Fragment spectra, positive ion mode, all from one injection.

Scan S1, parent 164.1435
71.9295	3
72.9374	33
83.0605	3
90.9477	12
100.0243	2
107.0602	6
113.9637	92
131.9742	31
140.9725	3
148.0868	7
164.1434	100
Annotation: Reads as inorganic or metal-containing ion. Estimated probability 0.80. Retention 8.0 min.

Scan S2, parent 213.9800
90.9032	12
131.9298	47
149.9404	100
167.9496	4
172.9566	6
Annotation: Reads as inorganic or metal-containing ion. Estimated probability 0.80. Retention 8.3 min.

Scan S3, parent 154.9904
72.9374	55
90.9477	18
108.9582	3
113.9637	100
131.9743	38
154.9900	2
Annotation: Reads as inorganic or metal-containing ion. Estimated probability 0.80. Retention 8.3 min.

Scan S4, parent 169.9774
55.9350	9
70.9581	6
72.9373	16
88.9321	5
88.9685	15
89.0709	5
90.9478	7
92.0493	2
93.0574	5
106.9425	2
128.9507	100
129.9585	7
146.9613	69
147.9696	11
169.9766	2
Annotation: Reads as inorganic or metal-containing ion. Estimated probability 0.80. Retention 8.1 min.

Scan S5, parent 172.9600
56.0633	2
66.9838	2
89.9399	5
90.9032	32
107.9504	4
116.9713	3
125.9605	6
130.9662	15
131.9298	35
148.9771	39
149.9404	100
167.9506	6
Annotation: Reads as inorganic or metal-containing ion. Estimated probability 0.80. Retention 8.3 min.

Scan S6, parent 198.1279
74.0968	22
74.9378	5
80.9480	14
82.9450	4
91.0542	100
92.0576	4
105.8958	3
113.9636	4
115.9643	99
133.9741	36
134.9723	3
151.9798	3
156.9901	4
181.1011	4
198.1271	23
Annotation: Main product ions: 181.1011 C14H13+, 91.0542 C7H7+. Ion formula C14H16N+; adduct and structure open. Retention 8.3 min.

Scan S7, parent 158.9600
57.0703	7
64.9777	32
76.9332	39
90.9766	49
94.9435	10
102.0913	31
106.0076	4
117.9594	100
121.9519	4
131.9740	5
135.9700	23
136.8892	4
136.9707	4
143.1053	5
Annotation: Reads as inorganic or metal-containing ion. Estimated probability 0.80. Retention 8.0 min.

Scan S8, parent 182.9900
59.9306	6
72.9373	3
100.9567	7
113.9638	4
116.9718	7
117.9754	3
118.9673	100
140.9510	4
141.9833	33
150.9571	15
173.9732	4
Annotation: Reads as inorganic or metal-containing ion. Estimated probability 0.80. Retention 8.1 min.

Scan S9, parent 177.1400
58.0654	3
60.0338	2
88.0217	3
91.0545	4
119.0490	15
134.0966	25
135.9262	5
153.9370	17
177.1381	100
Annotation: Likely formula C11H16N2 ([M+H]+, ion C11H17N2+). Retention 8.4 min.

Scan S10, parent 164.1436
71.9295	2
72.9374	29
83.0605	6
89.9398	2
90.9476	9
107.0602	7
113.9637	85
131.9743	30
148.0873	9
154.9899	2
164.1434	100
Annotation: Reads as inorganic or metal-containing ion. Estimated probability 0.80. Retention 8.4 min.

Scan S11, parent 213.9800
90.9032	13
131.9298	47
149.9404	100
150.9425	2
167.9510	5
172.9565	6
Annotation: Reads as inorganic or metal-containing ion. Estimated probability 0.80. Retention 8.2 min.

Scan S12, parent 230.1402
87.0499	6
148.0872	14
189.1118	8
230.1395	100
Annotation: Best ion formula, uncertain: C12H16N5+. Estimated probability 0.52. Retention 8.1 min.

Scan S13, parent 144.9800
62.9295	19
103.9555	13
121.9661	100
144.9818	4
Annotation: Reads as inorganic or metal-containing ion. This scan alone may not settle the call. Estimated probability 0.77. Retention 8.2 min.

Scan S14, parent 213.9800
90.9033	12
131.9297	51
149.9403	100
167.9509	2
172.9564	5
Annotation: Reads as inorganic or metal-containing ion. Estimated probability 0.80. Retention 8.0 min.

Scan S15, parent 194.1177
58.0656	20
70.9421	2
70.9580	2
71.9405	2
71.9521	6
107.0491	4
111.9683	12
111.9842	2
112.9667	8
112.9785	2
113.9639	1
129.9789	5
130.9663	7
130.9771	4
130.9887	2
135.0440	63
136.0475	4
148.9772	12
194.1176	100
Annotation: Main product ions: 135.0440 C8H7O2+, 107.0491 C7H7O+, 58.0656 C3H8N+. Likely formula C11H16NO2 ([M]+, ion C11H16NO2+). Estimated probability 0.75. Retention 8.1 min.
Structure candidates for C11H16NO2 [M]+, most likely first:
  (4-carboxyphenyl)methyl-trimethylazanium, C[N+](C)(C)Cc1ccc(C(=O)O)cc1 0.53
  something else 0.47

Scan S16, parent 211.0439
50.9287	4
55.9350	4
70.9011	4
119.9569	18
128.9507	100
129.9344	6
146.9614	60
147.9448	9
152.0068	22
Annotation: Reads as inorganic or metal-containing ion. Estimated probability 0.80. Retention 8.2 min.

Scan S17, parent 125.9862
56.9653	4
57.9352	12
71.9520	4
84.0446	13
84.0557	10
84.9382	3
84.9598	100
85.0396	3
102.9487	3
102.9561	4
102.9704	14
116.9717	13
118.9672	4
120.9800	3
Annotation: Reads as inorganic or metal-containing ion. Estimated probability 0.80. Retention 8.1 min.

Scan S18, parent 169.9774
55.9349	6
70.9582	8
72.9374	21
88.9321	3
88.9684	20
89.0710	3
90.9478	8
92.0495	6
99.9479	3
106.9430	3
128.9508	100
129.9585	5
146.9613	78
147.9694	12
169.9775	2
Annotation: Reads as inorganic or metal-containing ion. Estimated probability 0.80. Retention 8.3 min.

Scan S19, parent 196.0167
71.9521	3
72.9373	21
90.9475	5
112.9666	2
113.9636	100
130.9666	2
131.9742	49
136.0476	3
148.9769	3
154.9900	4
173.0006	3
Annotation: Reads as inorganic or metal-containing ion. Estimated probability 0.80. Retention 8.0 min.

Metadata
Organism or sample type: Rattus
MS platform: Q Exactive
Study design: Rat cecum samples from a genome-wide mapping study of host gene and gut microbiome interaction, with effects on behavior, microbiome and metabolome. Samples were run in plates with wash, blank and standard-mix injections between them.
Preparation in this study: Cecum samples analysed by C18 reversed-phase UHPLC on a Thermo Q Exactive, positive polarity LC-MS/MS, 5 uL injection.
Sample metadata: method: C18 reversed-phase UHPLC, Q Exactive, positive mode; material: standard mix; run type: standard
Study: SEED - Rat Cecum
Keywords: SEED, CMI, rat, cecum
